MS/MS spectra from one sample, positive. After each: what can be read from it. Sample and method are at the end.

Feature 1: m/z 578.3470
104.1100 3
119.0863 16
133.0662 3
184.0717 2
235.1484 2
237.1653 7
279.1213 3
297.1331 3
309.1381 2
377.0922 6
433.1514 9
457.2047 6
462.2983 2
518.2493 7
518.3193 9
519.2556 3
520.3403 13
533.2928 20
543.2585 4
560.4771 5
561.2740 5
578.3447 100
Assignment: Neutral losses: C2H7N to 533.2928. Fragments with one fitting formula: 119.0863 C9H11+. No formula scored well. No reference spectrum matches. Retention 1.8 min.

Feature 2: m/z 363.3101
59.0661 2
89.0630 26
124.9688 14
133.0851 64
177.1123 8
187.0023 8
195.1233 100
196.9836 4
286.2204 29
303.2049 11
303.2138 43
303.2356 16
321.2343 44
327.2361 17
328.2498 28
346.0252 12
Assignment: Tentative composition C20H43O5+. A better scan would help confirm this. Retention 1.9 min.

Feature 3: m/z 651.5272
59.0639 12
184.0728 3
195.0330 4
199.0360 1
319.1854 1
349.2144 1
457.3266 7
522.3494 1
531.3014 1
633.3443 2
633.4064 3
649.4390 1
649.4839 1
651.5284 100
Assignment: Composition C38H71N2O6+; not identified further. Another ion of the same compound would help confirm this. Retention 1.9 min.

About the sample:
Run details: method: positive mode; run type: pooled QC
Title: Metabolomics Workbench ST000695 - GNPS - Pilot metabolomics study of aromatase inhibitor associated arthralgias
Tags: Metabolomics Workbench, ST000695, MS analysis
